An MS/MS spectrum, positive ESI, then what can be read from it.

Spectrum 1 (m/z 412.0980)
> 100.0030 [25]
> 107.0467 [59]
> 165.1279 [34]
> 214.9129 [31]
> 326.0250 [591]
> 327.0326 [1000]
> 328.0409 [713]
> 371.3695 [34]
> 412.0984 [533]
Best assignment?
Candidate ion formulas, none certain: C12H24NNaO11P+ 0.31. It comes off at 306 s.

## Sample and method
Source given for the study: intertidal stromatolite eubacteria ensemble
MS platform: Q Exactive
Preparation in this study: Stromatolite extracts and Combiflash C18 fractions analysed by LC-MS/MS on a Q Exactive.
Material: stromatolite
Flag: 10
Setting: intertidal pool
Project: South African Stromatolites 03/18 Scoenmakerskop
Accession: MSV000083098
